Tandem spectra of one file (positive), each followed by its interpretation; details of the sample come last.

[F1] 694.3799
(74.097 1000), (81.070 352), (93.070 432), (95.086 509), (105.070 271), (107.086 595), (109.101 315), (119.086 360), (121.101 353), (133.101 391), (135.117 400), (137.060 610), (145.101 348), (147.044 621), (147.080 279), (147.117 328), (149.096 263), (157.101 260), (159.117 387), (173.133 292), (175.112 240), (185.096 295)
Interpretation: Formula candidates: C36H56NO12+, score 0.57. Assuming C36H56NO12+: assigned ions: 185.096 C13H13O+, 175.112 C12H15O+, 147.044 C9H7O2+, 137.060 C8H9O2+, 119.086 C9H11+, 109.101 C8H13+, 107.086 C8H11+, 105.070 C8H9+, 95.086 C7H11+, 93.070 C7H9+, 81.070 C6H9+. RT 7.3 min.

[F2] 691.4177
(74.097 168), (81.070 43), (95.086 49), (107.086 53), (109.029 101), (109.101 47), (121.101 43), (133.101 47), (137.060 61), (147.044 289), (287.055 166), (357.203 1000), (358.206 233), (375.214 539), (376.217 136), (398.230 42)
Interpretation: Best ion formula, uncertain: C40H60NaO8+. Another ion of the same compound would help confirm this. Confidence 0.72. RT 7.3 min.
Peak assignments: m/z 375.214 C20H32NaO5+; m/z 357.203 C20H30NaO4+; m/z 287.055 C15H11O6+; m/z 147.044 C9H7O2+; m/z 137.060 C8H9O2+; m/z 109.101 C8H13+; m/z 109.029 C6H5O2+; m/z 107.086 C8H11+; m/z 95.086 C7H11+; m/z 81.070 C6H9+

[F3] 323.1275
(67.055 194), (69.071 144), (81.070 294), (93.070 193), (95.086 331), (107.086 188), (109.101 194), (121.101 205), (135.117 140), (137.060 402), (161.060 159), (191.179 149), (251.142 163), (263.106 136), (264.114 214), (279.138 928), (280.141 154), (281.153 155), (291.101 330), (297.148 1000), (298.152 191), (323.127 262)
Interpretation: Best ion formula, uncertain: C20H19O4+. Confidence 0.87. RT 7.3 min.
Peak assignments: m/z 323.127 C20H19O4+ precursor; m/z 291.101 C19H15O3+ (loss of CH4O); m/z 279.138 C19H19O2+ (loss of CO2); m/z 264.114 C18H16O2+•; m/z 263.106 C18H15O2+ (loss of C2H4O2); m/z 251.142 C18H19O+ (loss of C2O3); m/z 161.060 C10H9O2+; m/z 137.060 C8H9O2+; m/z 109.101 C8H13+; m/z 107.086 C8H11+; m/z 95.086 C7H11+; m/z 93.070 C7H9+; m/z 81.070 C6H9+; m/z 69.071 C5H9+; m/z 67.055 C5H7+

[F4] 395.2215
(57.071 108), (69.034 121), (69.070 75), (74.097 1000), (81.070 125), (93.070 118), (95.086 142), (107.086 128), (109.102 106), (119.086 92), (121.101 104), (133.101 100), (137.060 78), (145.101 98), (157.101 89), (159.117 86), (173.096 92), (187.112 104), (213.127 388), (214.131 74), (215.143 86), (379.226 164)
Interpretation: By mass alone: 119.086 C9H11+, 109.102 C8H13+, 107.086 C8H11+, 95.086 C7H11+, 93.070 C7H9+, 81.070 C6H9+. RT 7.3 min.

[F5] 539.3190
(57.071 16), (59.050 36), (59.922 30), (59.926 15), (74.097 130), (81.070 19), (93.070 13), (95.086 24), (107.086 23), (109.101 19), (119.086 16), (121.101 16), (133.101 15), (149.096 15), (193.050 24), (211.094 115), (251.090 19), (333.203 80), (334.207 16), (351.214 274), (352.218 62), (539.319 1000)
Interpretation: By mass alone: 119.086 C9H11+, 109.101 C8H13+, 107.086 C8H11+, 95.086 C7H11+. RT 7.4 min.

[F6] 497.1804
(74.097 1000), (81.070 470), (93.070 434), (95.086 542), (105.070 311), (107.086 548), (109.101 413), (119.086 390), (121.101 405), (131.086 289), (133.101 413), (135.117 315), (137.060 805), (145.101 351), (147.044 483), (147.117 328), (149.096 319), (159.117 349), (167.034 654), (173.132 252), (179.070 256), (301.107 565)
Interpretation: By mass alone: 167.034 C8H7O4+, 119.086 C9H11+, 109.101 C8H13+, 107.086 C8H11+, 105.070 C8H9+, 95.086 C7H11+, 93.070 C7H9+, 81.070 C6H9+. RT 7.3 min.

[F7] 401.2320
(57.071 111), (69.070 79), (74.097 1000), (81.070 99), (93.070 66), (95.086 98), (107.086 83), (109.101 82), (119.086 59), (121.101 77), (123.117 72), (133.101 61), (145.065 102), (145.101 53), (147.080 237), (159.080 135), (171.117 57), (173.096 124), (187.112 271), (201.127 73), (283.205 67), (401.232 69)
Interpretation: Composition C24H33O5+; not identified further. Much of the strong signal is not assigned to this ion. RT 7.3 min.

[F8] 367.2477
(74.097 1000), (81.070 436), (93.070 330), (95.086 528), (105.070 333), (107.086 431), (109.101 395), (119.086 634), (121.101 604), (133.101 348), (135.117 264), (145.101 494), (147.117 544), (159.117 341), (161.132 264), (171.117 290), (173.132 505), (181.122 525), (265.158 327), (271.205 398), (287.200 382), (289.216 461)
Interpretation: Best ion formula, uncertain: C21H35O5+. Confidence 0.88. RT 7.3 min.
Peak assignments: m/z 289.216 C19H29O2+ (loss of C2H6O3); m/z 287.200 C19H27O2+ (loss of C2H8O3); m/z 271.205 C19H27O+ (loss of C2H8O4); m/z 265.158 C19H21O+; m/z 181.122 C11H17O2+; m/z 161.132 C12H17+; m/z 119.086 C9H11+; m/z 109.101 C8H13+; m/z 107.086 C8H11+; m/z 105.070 C8H9+; m/z 95.086 C7H11+; m/z 93.070 C7H9+; m/z 81.070 C6H9+
Possible structures for C21H34O5 [M+H]+ (probability): CC12CCC(O)CC1CCC1C2C(O)CC2(C)C1CCC2(O)C(=O)CO: 0.10; Cortolone, CC12CCC(O)CC1CCC1C2C(=O)CC2(C)C1CCC2(O)C(O)CO: 0.04; none of these: 0.86

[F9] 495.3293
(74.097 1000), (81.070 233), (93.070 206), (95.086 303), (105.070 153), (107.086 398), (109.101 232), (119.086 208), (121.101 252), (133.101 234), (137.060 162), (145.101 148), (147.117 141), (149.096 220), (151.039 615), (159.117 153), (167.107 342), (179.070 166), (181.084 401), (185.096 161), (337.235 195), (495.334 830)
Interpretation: By mass alone: 119.086 C9H11+, 109.101 C8H13+, 107.086 C8H11+, 105.070 C8H9+, 95.086 C7H11+, 93.070 C7H9+, 81.070 C6H9+. RT 7.4 min.

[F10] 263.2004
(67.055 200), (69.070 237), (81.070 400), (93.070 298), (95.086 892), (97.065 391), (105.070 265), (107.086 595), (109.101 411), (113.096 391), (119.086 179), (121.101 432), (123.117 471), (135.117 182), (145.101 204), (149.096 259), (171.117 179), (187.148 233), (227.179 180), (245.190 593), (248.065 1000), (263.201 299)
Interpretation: Composition C17H27O2+; not identified further. Confidence 1.00. RT 7.3 min.
Peak assignments: m/z 263.201 C17H27O2+ precursor; m/z 245.190 C17H25O+ (loss of H2O); m/z 227.179 C17H23+ (loss of 2 H2O); m/z 187.148 C14H19+ (loss of C3H8O2); m/z 123.117 C9H15+; m/z 119.086 C9H11+; m/z 113.096 C7H13O+; m/z 109.101 C8H13+; m/z 107.086 C8H11+; m/z 105.070 C8H9+; m/z 97.065 C6H9O+; m/z 95.086 C7H11+; m/z 93.070 C7H9+; m/z 81.070 C6H9+; m/z 69.070 C5H9+; m/z 67.055 C5H7+

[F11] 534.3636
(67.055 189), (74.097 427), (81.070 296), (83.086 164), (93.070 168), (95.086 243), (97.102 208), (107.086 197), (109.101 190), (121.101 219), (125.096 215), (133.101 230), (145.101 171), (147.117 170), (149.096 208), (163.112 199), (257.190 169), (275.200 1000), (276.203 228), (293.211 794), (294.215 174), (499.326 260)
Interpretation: Formula candidates: C27H52NO9+, score 0.66. Assuming C27H52NO9+: fragment formulas: 499.326 C27H47O8+, 293.211 C18H29O3+, 275.200 C18H27O2+, 257.190 C18H25O+, 163.112 C11H15O+, 125.096 C8H13O+, 109.101 C8H13+, 107.086 C8H11+, 97.102 C7H13+, 95.086 C7H11+, 93.070 C7H9+, 83.086 C6H11+, 81.070 C6H9+, 67.055 C5H7+. Losses from the precursor: H2O + NH3 to 499.326. RT 7.4 min.

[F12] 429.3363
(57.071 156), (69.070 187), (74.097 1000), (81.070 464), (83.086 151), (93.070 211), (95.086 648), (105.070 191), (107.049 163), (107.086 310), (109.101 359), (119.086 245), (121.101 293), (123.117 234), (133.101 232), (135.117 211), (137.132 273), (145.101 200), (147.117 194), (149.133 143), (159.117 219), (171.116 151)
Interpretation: Likely formula C28H44O3 ([M+H]+, ion C28H45O3+). Confidence 0.95. RT 7.4 min.
Peak assignments: m/z 149.133 C11H17+; m/z 137.132 C10H17+; m/z 123.117 C9H15+; m/z 119.086 C9H11+; m/z 109.101 C8H13+; m/z 107.086 C8H11+; m/z 107.049 C7H7O+; m/z 105.070 C8H9+; m/z 95.086 C7H11+; m/z 93.070 C7H9+; m/z 83.086 C6H11+; m/z 81.070 C6H9+; m/z 69.070 C5H9+; m/z 57.071 C4H9+
Possible structures for C28H44O3 [M+H]+ (probability): Ergosterol peroxide, CC(C)C(C)C=CC(C)C1CCC2C1(C)CCC1C23C=CC2(CC(O)CCC12C)OO3: 0.27; 1alpha,25-dihydroxyvitamin D2, C=C1C(=CC=C2CCCC3(C)C2CCC3C(C)C=CC(C)C(C)(C)O)CC(O)CC1O: 0.11; CCC1=CC=CCC(C)C(C)=CC(CC)C(O)C(C)=CC(C)=CCC(C(C)C)OC1=O: 0.06; C=C1C(=CC=C2CCCC3(C)C2CCC3C(C)CCCC(C)(C)O)CC(O)C(=C)C1O: 0.05; CC=C(C)C(O)C(C)=CC(C)C=C(C)C=C(C)C=C(C)CC(C)C(=O)C(C)C(=O)CC: 0.03; none of these: 0.48

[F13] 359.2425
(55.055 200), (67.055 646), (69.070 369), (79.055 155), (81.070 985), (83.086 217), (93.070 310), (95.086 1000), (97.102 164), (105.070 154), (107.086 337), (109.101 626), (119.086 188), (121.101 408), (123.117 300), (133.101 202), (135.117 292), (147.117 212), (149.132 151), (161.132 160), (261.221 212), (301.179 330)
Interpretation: Likely formula C19H34O6 ([M+H]+, ion C19H35O6+). Confidence 0.75. RT 7.3 min.
Peak assignments: m/z 261.221 C18H29O+ (loss of CH6O5); m/z 161.132 C12H17+; m/z 149.132 C11H17+; m/z 123.117 C9H15+; m/z 119.086 C9H11+; m/z 109.101 C8H13+; m/z 107.086 C8H11+; m/z 105.070 C8H9+; m/z 97.102 C7H13+; m/z 95.086 C7H11+; m/z 93.070 C7H9+; m/z 83.086 C6H11+; m/z 81.070 C6H9+; m/z 79.055 C6H7+; m/z 69.070 C5H9+; m/z 67.055 C5H7+; m/z 55.055 C4H7+

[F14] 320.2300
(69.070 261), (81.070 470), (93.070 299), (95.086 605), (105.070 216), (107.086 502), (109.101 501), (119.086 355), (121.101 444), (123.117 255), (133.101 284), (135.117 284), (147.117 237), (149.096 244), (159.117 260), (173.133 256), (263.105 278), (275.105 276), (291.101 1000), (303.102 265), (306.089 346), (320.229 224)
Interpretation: Likely formula C20H30O3 ([M+H]+, ion C20H31O3+). The selected precursor is its M+1 isotope peak. Confidence 0.74. RT 7.4 min.

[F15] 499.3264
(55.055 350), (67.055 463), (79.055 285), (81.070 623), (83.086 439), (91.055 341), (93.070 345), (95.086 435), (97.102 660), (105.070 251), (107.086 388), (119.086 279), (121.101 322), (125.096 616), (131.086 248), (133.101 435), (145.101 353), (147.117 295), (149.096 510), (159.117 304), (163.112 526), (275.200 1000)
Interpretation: By mass alone: 163.112 C11H15O+, 125.096 C8H13O+, 119.086 C9H11+, 107.086 C8H11+, 105.070 C8H9+, 97.102 C7H13+, 95.086 C7H11+, 93.070 C7H9+, 91.055 C7H7+, 83.086 C6H11+, 81.070 C6H9+, 79.055 C6H7+. Possible markers: 91.055 (benzyl or tropylium). RT 7.4 min.

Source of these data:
Source given for the study: environmental samples
Acquired on: Q Exactive HF
Preparation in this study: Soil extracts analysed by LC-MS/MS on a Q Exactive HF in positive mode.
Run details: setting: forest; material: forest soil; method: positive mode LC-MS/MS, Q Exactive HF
Study: Tuebingen Forest Soil Meta-Metabolome
Keywords: Soil, Meta-Metabolome
Accession: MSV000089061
